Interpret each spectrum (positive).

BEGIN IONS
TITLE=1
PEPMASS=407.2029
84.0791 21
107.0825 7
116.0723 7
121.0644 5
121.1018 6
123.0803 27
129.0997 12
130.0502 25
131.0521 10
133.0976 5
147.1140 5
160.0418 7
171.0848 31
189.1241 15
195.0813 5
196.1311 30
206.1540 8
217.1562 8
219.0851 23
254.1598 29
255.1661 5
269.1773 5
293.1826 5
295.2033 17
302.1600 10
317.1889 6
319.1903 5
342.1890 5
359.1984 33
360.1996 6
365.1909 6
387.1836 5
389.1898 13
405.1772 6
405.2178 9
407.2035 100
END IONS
C18H35N2O4S2+; most likely C18H34N2O4S2 as [M+H]+. No structure assigned. Likely class: Carboxylic acids and derivatives. This scan alone may not settle the call. Estimated probability 0.83. Retention time: 4.4 min.
Fragment ions: m/z 407.2035 precursor; m/z 365.1909 C16H33N2O3S2+; m/z 359.1984 C17H31N2O4S+; m/z 317.1889 C15H29N2O3S+; m/z 302.1600 C15H28NOS2+; m/z 219.0851 C13H15OS+; m/z 206.1540 C13H20NO+; m/z 195.0813 C14H11O+; m/z 189.1241 C8H17N2O3+; m/z 171.0848 C9H15OS+; m/z 160.0418 C6H10NO2S+; m/z 133.0976 C5H13N2O2+; m/z 130.0502 C5H8NO3+; m/z 123.0803 C8H11O+; m/z 121.1018 C9H13+; m/z 121.0644 C8H9O+; m/z 107.0825 C3H11N2O2+
Ranked candidates for C18H34N2O4S2 [M+H]+: CSCCC(CCCCC(=O)NCCCCC(NC(C)=O)C(=O)O)SC (in silico): 0.10; none of these: 0.90

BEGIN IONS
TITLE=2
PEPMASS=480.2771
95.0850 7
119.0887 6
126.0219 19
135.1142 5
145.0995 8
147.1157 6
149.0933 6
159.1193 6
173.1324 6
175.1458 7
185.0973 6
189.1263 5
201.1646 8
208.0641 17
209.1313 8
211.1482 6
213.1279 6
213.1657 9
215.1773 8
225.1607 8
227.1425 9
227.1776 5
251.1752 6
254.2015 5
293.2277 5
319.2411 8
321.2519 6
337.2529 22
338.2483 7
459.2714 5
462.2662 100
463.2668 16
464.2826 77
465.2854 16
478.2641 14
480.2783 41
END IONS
[M+H-2H2O]+ of C26H45NO7S; a weak lead is Taurocholic acid, CC(CCC(=O)NCCS(=O)(=O)O)C1CCC2C3C(O)CC4CC(O)CCC4(C)C3CC(O)C12C or something close to it. Likely class: Steroids and steroid derivatives. Estimated probability 0.65. Retention time: 4.4 min.
Fragment ions: m/z 480.2783 precursor; m/z 462.2662 C26H40NO4S+; m/z 338.2483 C23H32NO+; m/z 337.2529 C24H33O+; m/z 319.2411 C24H31+; m/z 293.2277 C22H29+; m/z 227.1425 C16H19O+; m/z 213.1279 C15H17O+; m/z 211.1482 C16H19+; m/z 209.1313 C16H17+; m/z 208.0641 C7H14NO4S+; m/z 201.1646 C15H21+; m/z 189.1263 C13H17O+; m/z 173.1324 C13H17+; m/z 159.1193 C9H19S+; m/z 126.0219 C2H8NO3S+; m/z 119.0887 C6H15S+; m/z 95.0850 C7H11+

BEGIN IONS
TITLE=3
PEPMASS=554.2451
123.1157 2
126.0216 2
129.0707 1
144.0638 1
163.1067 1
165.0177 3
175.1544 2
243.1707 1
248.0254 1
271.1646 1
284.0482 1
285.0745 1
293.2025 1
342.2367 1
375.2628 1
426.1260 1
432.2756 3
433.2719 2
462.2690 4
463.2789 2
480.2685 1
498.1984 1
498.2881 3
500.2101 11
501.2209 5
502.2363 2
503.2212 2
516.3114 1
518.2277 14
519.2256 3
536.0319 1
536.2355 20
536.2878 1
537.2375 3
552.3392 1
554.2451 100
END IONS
Losses from the precursor: H2O to 536.2355. By mass alone: 129.0707 C10H9+. No confident formula. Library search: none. Retention time: 4.5 min.

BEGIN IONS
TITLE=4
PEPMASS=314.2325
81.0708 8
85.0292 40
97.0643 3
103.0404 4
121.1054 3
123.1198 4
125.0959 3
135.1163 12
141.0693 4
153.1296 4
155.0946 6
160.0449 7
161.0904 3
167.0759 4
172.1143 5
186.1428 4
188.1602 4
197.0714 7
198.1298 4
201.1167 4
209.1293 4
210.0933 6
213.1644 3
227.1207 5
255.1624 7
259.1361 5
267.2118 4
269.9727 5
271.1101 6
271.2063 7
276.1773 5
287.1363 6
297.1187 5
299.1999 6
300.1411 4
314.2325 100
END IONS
Composition C17H32NO4+; not identified further. Retention time: 4.5 min.

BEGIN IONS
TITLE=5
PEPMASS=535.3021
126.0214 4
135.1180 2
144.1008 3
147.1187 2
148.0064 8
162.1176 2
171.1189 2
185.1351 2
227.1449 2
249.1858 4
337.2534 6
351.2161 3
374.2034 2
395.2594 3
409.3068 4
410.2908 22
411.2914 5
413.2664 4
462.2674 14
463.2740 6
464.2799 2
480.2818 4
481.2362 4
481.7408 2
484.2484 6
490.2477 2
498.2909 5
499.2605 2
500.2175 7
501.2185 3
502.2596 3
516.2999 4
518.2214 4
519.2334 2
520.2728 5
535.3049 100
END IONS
Best ion formula, uncertain: C25H47N2O8S+. This scan alone may not settle the call. Estimated probability 0.71. Retention time: 4.5 min.
Fragment ions: m/z 535.3049 precursor; m/z 502.2596 C25H42O8S+•; m/z 499.2605 C25H41NO7S+•; m/z 490.2477 C23H40NO8S+; m/z 484.2484 C25H40O7S+•; m/z 463.2740 C23H43O7S+; m/z 410.2908 C23H40NO5+; m/z 409.3068 C23H41N2O4+; m/z 374.2034 C17H30N2O7+•; m/z 351.2161 C20H31O5+; m/z 249.1858 C16H25O2+; m/z 185.1351 C11H21S+; m/z 148.0064 C4H6NO3S+; m/z 126.0214 C2H8NO3S+
Ranked candidates for C25H46N2O8S [M+H]+: C[N+](C)(C)CC(CC(=O)[O-])OC(=O)CCCCCCCC=CCCCCCC(=O)NCCS(=O)(=O)O (in silico): 0.13; none of these: 0.87

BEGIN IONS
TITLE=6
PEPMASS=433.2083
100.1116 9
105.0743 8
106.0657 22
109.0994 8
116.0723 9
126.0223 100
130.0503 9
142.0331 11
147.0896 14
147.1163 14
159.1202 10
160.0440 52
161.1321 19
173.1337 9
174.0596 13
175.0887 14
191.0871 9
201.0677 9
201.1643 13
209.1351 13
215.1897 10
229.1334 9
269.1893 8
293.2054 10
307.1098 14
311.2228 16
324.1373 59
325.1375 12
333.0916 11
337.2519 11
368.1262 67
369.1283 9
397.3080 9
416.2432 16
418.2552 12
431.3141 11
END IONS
By mass alone: 161.1321 C12H17+, 147.1163 C11H15+, 130.0503 C5H8NO3+, 106.0657 C7H8N+, 100.1116 C6H14N+. No confident formula. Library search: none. Retention time: 4.5 min.

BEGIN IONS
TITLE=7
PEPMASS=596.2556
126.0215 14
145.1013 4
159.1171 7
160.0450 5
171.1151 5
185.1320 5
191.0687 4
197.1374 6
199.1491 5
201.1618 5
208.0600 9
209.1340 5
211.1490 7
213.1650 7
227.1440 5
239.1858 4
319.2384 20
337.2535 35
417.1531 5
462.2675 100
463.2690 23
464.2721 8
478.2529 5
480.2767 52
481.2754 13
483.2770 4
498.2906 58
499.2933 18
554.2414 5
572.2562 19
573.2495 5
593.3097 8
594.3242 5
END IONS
[M+H]+ of C26H45NO10S2; a weak lead is 3-Sulfocholyltaurine, CC(CCC(=O)NCCS(=O)(=O)O)C1CCC2C3C(O)CC4CC(OS(=O)(=O)O)CCC4(C)C3CC(O)C12C or something close to it. Likely class: Steroids and steroid derivatives. Estimated probability 0.52. Retention time: 4.6 min.
Fragment ions: m/z 498.2906 C26H44NO6S+; m/z 462.2675 C22H40NO9+; m/z 417.1531 C23H29O3S2+; m/z 337.2535 C24H33O+; m/z 227.1440 C16H19O+; m/z 213.1650 C16H21+; m/z 211.1490 C16H19+; m/z 208.0600 C10H10NO4+; m/z 199.1491 C15H19+; m/z 185.1320 C14H17+; m/z 159.1171 C12H15+; m/z 145.1013 C11H13+; m/z 126.0215 C2H8NO3S+
Ranked candidates for C26H45NO10S2 [M+H]+: 3-Sulfocholyltaurine, CC(CCC(=O)NCCS(=O)(=O)O)C1CCC2C3C(O)CC4CC(OS(=O)(=O)O)CCC4(C)C3CC(O)C12C: 0.32; CC(CCC(=O)NCCS(=O)(=O)O)C1CCC2C3C(OS(=O)(=O)O)CC4CC(O)CCC4(C)C3CC(O)C12C: 0.07; CC(CCC(=O)NCCS(=O)(=O)O)C1CCC2C3C(OS(=O)(=O)O)C(O)C4CC(O)CCC4(C)C3CCC12C: 0.03; none of these: 0.58

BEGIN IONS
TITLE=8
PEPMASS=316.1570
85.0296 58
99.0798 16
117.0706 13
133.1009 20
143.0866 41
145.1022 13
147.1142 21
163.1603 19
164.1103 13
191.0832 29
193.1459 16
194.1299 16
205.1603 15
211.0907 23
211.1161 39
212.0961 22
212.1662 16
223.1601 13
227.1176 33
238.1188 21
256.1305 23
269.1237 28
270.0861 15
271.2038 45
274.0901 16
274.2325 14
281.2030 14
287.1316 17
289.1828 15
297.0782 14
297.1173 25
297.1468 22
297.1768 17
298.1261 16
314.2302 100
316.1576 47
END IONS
By mass alone: 133.1009 C10H13+, 117.0706 C9H9+. No confident formula. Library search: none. Retention time: 4.6 min.

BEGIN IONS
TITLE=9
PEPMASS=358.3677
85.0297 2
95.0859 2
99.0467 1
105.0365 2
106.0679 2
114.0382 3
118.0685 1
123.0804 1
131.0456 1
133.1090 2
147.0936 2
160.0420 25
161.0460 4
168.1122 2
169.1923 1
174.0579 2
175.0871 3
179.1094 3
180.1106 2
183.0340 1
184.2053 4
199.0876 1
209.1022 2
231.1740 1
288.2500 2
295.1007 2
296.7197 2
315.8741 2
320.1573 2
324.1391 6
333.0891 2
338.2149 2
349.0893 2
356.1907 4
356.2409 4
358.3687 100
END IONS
Best ion formula, uncertain: C22H48NO2+. Retention time: 4.6 min.

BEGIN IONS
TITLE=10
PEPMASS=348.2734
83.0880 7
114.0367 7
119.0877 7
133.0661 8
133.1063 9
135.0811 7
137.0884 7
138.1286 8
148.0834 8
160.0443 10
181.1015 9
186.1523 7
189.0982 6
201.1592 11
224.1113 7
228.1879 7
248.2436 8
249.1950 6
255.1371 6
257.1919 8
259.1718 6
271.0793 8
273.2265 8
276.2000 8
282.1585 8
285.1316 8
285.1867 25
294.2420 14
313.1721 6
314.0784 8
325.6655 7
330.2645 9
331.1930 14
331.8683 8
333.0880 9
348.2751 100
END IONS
Losses from the precursor: 3 H2O to 294.2420. By mass alone: 138.1286 C9H16N+, 135.0811 C9H11O+. No confident formula. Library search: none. Retention time: 4.6 min.

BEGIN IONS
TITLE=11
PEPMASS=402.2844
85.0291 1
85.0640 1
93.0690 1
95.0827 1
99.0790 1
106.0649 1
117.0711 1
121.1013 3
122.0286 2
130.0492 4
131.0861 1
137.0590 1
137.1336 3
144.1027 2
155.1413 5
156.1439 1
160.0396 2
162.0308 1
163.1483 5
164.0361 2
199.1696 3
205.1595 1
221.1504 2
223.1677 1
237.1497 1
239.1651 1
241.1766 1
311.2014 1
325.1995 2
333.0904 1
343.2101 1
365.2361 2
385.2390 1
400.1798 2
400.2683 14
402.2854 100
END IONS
C21H40NO6+; most likely C21H39NO6 as [M+H]+. No structure assigned. Retention time: 4.6 min.

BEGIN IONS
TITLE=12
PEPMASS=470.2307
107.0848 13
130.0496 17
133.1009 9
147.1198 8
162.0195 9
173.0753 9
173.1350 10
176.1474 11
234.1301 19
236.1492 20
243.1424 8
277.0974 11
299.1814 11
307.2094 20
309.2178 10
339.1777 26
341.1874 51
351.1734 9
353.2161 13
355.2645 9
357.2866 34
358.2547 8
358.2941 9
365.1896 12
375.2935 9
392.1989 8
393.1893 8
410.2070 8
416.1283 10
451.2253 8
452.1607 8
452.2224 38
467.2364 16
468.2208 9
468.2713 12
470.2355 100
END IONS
Losses from the precursor: C5H7NO3 to 341.1874. By mass alone: 133.1009 C10H13+, 130.0496 C5H8NO3+, 107.0848 C8H11+. No confident formula. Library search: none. Retention time: 4.6 min.

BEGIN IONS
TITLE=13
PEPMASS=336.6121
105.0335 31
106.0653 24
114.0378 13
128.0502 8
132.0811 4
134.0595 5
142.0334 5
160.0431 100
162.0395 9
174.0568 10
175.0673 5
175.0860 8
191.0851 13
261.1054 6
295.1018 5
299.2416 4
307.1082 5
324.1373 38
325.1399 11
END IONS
By mass alone: 128.0502 C9H6N+, 106.0653 C7H8N+. No confident formula. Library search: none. Retention time: 4.7 min.

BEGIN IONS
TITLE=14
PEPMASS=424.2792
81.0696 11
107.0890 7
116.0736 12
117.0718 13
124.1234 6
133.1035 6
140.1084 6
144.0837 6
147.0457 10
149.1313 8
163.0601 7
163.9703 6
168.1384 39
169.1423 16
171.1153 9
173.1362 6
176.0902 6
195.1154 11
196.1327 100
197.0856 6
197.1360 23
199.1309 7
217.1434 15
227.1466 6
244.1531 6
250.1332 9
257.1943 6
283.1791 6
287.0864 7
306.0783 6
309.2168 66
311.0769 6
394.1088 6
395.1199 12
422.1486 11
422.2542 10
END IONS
C22H38N3O5+; most likely C22H37N3O5 as [M+H]+. No structure assigned. This scan alone may not settle the call. Estimated probability 0.90. Retention time: 4.7 min.
Fragment ions: m/z 309.2168 C17H29N2O3+; m/z 244.1531 C12H22NO4+; m/z 217.1434 C11H21O4+; m/z 196.1327 C11H18NO2+; m/z 168.1384 C10H18NO+; m/z 163.0601 C6H11O5+; m/z 81.0696 C6H9+

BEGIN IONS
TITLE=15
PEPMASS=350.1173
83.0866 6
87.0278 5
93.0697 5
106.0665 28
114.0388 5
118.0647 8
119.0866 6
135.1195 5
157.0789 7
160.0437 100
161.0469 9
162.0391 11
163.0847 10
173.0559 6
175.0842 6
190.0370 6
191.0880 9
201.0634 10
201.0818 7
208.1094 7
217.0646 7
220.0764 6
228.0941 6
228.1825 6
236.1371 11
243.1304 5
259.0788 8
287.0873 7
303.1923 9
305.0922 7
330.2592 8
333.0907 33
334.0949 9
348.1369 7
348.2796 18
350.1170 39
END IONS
[M+H]+ of C16H19N3O4S; a weak lead is Ampicillin, CC1(C)SC2C(NC(=O)C(N)c3ccccc3)C(=O)N2C1C(=O)O or something close to it. Likely class: Lactams. Estimated probability 0.61. Retention time: 4.7 min.
Fragment ions: m/z 350.1170 precursor; m/z 333.0907 C16H17N2O4S+; m/z 259.0788 C15H15O2S+; m/z 217.0646 C8H13N2O3S+; m/z 191.0880 C12H15S+; m/z 173.0559 C6H9N2O4+; m/z 160.0437 C6H10NO2S+; m/z 157.0789 C7H13N2S+; m/z 118.0647 C8H8N+; m/z 93.0697 C7H9+
Ranked candidates for C16H19N3O4S [M+H]+: Ampicillin, CC1(C)SC2C(NC(=O)C(N)c3ccccc3)C(=O)N2C1C(=O)O: 0.61; CC1(C)SC(=O)C(NC(=O)C(N)c2ccccc2)=CNC1C(=O)O: 0.04; Penicillin T, CC1(C)SC2C(NC(=O)Cc3ccc(N)cc3)C(=O)N2C1C(=O)O: 0.04; none of these: 0.31

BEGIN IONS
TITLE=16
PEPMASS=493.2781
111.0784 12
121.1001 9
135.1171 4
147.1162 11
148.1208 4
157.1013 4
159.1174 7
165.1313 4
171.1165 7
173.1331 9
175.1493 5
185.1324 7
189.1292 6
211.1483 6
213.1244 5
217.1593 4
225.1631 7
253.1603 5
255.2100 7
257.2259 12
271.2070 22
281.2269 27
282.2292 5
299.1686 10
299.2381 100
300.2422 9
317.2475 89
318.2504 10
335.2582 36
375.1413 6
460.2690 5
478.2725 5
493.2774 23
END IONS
Best ion formula, uncertain: C27H41O8+. Estimated probability 0.59. Retention time: 4.7 min.
Fragment ions: m/z 493.2774 precursor; m/z 335.2582 C21H35O3+; m/z 317.2475 C21H33O2+; m/z 299.2381 C21H31O+; m/z 299.1686 C12H27O8+; m/z 281.2269 C21H29+; m/z 271.2070 C19H27O+; m/z 257.2259 C19H29+; m/z 255.2100 C19H27+; m/z 225.1631 C17H21+; m/z 217.1593 C15H21O+; m/z 211.1483 C16H19+; m/z 185.1324 C14H17+; m/z 173.1331 C13H17+; m/z 171.1165 C13H15+; m/z 159.1174 C12H15+; m/z 157.1013 C12H13+; m/z 147.1162 C11H15+; m/z 135.1171 C10H15+

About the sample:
Source: Mus musculus
Mass spectrometer: maXis
Preparation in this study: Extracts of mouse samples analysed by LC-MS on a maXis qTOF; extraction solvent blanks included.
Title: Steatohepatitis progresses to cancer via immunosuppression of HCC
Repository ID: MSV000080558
